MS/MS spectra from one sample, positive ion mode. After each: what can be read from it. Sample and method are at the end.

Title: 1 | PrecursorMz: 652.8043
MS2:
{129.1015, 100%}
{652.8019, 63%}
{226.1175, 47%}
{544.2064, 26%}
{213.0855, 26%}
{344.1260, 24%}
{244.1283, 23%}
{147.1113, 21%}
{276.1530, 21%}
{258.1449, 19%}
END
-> Small ions: 147.1113 C6H15N2O2+. Formula: undetermined. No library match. Retention time: 198 s.

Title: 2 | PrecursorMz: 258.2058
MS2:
{240.1956, 100%} C14H26NO2+ (H2O lost)
{258.2055, 43%} precursor
{222.1857, 38%} C14H24NO+ (2 H2O lost)
{241.1983, 17%}
{223.1888, 10%}
{109.1004, 9%} C8H13+
{175.1177, 7%}
{130.0826, 6%}
{180.0570, 6%}
{120.0808, 6%}
END
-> Likely formula C14H27NO3 ([M+H]+, ion C14H28NO3+). (p = 0.79). Retention time: 198 s.

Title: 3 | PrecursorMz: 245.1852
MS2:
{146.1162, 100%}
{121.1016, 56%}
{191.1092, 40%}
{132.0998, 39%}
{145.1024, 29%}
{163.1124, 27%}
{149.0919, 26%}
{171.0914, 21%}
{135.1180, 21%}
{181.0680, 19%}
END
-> Tentative composition C12H25N2O3+. A better scan would help confirm this. Much of the strong signal is not assigned to this ion. Retention time: 201 s.

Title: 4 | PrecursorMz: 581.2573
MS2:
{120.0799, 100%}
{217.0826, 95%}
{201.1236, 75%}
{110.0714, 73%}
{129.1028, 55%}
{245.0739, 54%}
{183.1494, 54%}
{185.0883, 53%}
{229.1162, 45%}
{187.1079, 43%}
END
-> Formula: undetermined. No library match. Retention time: 203 s.

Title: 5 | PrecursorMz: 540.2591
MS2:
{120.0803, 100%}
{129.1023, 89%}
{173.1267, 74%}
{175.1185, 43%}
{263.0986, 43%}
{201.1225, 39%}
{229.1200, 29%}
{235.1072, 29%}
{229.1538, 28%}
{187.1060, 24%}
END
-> Formula: undetermined. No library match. Retention time: 211 s.

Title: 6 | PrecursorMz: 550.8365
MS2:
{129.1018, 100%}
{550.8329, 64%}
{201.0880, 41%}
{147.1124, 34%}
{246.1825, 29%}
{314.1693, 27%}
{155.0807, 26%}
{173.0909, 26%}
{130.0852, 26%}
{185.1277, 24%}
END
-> Small ions: 173.0909 C7H13N2O3+. Formula: undetermined. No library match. Retention time: 214 s.

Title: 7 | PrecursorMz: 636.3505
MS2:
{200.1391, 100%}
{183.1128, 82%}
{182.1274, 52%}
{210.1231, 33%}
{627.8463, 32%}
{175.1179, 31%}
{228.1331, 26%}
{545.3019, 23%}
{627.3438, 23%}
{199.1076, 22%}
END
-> Formula: undetermined. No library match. Retention time: 217 s.

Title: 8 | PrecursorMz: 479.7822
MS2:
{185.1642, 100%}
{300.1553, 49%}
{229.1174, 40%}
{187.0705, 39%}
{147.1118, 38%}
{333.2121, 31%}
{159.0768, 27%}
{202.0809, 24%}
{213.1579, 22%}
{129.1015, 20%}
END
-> Small ions: 147.1118 C6H15N2O2+. Formula: undetermined. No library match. Retention time: 219 s.

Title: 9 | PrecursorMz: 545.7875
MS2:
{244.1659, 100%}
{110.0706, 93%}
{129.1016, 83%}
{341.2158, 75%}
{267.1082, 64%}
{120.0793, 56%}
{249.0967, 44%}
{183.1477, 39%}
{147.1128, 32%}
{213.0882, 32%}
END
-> Formula: undetermined. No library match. Retention time: 221 s.

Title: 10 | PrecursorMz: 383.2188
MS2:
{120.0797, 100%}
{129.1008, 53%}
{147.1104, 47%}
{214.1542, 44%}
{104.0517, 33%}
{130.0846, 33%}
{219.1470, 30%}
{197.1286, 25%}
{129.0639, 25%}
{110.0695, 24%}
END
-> Formula: undetermined. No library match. Retention time: 228 s.

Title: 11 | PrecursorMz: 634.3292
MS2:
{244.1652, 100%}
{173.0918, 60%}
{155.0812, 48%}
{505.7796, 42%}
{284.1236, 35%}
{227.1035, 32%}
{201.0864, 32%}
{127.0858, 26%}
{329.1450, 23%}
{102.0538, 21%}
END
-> Small ions: 102.0538 C4H8NO2+. Formula: undetermined. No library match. Retention time: 228 s.

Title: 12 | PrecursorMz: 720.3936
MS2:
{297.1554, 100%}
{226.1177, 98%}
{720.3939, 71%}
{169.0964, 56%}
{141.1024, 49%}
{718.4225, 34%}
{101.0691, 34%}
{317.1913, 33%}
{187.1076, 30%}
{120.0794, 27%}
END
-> Small ions: 141.1024 C7H13N2O+. Formula: undetermined. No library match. Retention time: 229 s.

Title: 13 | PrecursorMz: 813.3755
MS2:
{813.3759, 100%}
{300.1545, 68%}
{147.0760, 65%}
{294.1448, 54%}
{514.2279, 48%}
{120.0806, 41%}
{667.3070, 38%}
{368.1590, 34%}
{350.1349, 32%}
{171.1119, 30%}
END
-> Formula: undetermined. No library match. Retention time: 230 s.

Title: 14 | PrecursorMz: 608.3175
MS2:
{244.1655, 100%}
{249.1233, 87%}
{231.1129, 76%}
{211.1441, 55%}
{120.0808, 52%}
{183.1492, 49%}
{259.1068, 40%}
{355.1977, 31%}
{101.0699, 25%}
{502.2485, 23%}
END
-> Small ions: 101.0699 C4H9N2O+. Formula: undetermined. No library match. Retention time: 231 s.

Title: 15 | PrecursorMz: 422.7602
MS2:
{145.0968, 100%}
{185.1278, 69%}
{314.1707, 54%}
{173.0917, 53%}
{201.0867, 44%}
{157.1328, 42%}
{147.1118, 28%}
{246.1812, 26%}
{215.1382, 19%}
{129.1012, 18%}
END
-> Small ions: 147.1118 C6H15N2O2+. Formula: undetermined. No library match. Retention time: 233 s.

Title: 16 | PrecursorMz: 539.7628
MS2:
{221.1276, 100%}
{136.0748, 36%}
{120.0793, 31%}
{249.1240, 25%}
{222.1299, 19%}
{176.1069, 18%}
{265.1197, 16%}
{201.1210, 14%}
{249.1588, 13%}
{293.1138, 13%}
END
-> Formula: undetermined. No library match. Retention time: 234 s.

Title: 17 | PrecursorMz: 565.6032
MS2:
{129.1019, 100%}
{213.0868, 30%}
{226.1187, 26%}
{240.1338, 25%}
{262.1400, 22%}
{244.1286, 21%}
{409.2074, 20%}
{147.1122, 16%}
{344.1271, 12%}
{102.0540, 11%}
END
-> Small ions: 102.0540 C4H8NO2+. Formula: undetermined. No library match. Retention time: 235 s.

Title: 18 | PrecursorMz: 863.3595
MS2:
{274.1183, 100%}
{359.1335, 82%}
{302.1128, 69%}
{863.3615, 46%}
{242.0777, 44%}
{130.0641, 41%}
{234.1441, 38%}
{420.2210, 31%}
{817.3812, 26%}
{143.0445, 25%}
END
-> Small ions: 143.0445 C5H7N2O3+, 130.0641 C9H8N+. Commonly read as 130.0641 (indole methylene), though other structures fit. Formula: undetermined. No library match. Retention time: 236 s.

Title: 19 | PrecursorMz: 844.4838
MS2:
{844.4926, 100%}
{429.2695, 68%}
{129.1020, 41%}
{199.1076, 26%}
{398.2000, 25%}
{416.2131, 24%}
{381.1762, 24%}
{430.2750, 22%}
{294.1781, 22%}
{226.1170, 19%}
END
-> Formula: undetermined. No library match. Retention time: 237 s.

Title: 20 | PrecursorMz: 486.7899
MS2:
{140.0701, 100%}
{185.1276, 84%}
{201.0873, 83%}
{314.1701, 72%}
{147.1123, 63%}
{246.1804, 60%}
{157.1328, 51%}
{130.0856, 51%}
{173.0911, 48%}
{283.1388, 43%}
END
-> Small ions: 173.0911 C7H13N2O3+. Formula: undetermined. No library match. Retention time: 241 s.

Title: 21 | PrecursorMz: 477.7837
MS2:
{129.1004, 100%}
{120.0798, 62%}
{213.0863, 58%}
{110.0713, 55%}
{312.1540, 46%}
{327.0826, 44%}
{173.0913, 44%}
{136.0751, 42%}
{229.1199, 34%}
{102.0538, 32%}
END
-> Small ions: 102.0538 C4H8NO2+. Formula: undetermined. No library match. Retention time: 241 s.

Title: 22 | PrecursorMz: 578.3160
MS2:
{233.1642, 100%} C14H21N2O+
{261.1592, 58%} C15H21N2O2+
{120.0808, 54%}
{129.1002, 39%}
{390.1919, 30%} C21H28NO6+
{215.1041, 28%} C12H13N3O+•
{201.1221, 28%} C9H17N2O3+
{136.0732, 25%}
{318.1652, 25%} C13H24N3O6+
{227.1016, 25%} C10H15N2O4+
END
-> Likely formula C28H43N5O8 ([M+H]+, ion C28H44N5O8+). A better scan would help confirm this. (p = 0.81). Retention time: 244 s.
Chance of each structure for C28H43N5O8 [M+H]+: CCC(C)C(NC(=O)C(N)Cc1ccccc1)C(=O)NC(CCC(=O)O)C(=O)NC(C)C(=O)NC(C(=O)O)C(C)C (in silico): 6%; CC(C)CC(NC(=O)C(N)Cc1ccccc1)C(=O)NC(CCC(=O)O)C(=O)NC(C)C(=O)NC(C(=O)O)C(C)C (in silico): 4%; something else: 90%

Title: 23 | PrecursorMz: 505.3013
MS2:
{229.1549, 100%} C11H21N2O3+
{136.0752, 27%} C8H10NO+
{230.1572, 13%}
{249.1592, 11%} C14H21N2O2+
{183.1486, 4%} C10H19N2O+
{137.0789, 3%}
{392.2154, 2%}
{277.1549, 2%}
{250.1627, 2%}
{231.1581, 1%}
END
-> [M+H]+ of C26H40N4O6; a weak lead is CCC(C)C(NC(=O)C1CCCN1C(=O)C(NC(=O)C(N)Cc1ccc(O)cc1)C(C)CC)C(=O)O or something close to it. (p = 0.53). Retention time: 244 s.
Chance of each structure for C26H40N4O6 [M+H]+: CCC(C)C(NC(=O)C1CCCN1C(=O)C(NC(=O)C(N)Cc1ccc(O)cc1)C(C)CC)C(=O)O: 38%; CCC(C)C(NC(=O)C1CCCN1C(=O)C(CC(C)C)NC(=O)C(N)Cc1ccc(O)cc1)C(=O)O (in silico): 3%; CCC(C)C(NC(=O)C(N)Cc1ccc(O)cc1)C(=O)N1CCCC1C(=O)NC(CC(C)C)C(=O)O (in silico): 3%; something else: 56%

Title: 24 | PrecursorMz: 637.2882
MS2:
{452.2158, 100%} C25H30N3O5+
{311.1380, 47%} C18H19N2O3+
{337.1158, 34%} C19H17N2O4+
{478.1955, 30%} C26H28N3O6+
{619.2762, 29%} C33H39N4O8+ (H2O lost)
{453.2194, 28%}
{260.1946, 27%} C12H26N3O3+
{173.1271, 25%} C8H17N2O2+
{339.1328, 22%} C19H19N2O4+
{313.1561, 22%}
END
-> Likely formula C33H40N4O9 ([M+H]+, ion C33H41N4O9+). A better scan would help confirm this. (p = 0.85). Retention time: 248 s.

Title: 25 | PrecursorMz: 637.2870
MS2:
{452.2176, 100%}
{311.1384, 50%} C18H19N2O3+
{453.2204, 30%}
{619.2736, 29%} C33H39N4O8+ (H2O lost)
{478.1945, 28%} C26H28N3O6+
{260.1951, 26%} C12H26N3O3+
{166.0852, 23%} C9H12NO2+
{339.1310, 21%} C19H19N2O4+
{155.0801, 21%} C7H11N2O2+
{233.1491, 21%} C10H21N2O4+
END
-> Likely formula C33H40N4O9 ([M+H]+, ion C33H41N4O9+). A better scan would help confirm this. (p = 0.86). Retention time: 250 s.

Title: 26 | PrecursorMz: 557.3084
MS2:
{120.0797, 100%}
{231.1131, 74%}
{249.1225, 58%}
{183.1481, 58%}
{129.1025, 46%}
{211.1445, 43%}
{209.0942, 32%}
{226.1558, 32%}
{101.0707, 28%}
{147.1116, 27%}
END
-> Small ions: 147.1116 C6H15N2O2+, 101.0707 C4H9N2O+. Formula: undetermined. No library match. Retention time: 251 s.

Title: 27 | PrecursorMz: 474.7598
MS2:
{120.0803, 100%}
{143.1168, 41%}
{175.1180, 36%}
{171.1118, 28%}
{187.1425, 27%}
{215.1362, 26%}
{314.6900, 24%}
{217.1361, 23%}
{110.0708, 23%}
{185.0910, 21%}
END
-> Formula: undetermined. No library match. Retention time: 253 s.

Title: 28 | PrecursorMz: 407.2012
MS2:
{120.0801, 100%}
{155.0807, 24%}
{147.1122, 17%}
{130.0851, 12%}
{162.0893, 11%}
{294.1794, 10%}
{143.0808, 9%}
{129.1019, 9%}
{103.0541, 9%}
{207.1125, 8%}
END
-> Small ions: 143.0808 C6H11N2O2+, 103.0541 C8H7+. Formula: undetermined. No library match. Retention time: 254 s.

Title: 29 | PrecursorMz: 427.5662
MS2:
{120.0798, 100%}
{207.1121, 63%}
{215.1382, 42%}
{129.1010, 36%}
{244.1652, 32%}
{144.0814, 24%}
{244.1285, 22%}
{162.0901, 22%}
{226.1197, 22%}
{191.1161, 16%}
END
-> Formula: undetermined. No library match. Retention time: 257 s.

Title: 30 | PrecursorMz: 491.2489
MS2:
{229.1537, 100%} C11H21N2O3+
{235.1071, 47%} C12H15N2O3+
{120.0801, 23%}
{136.0734, 18%}
{183.1494, 14%} C10H19N2O+
{230.1577, 13%}
{263.1005, 12%} C13H15N2O4+
{187.1116, 12%} C13H15O+
{201.1215, 9%} C9H17N2O3+
{219.0793, 9%} C16H11O+
END
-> Tentative composition C24H35N4O7+. (p = 0.56). Retention time: 259 s.

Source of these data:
Species: Mus musculus
Mass spectrometer: maXis
Study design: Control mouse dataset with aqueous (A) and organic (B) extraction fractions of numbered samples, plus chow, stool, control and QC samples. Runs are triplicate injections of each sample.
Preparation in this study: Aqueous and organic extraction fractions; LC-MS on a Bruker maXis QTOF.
This injection: extract: aqueous
Dataset: Mouse dataset
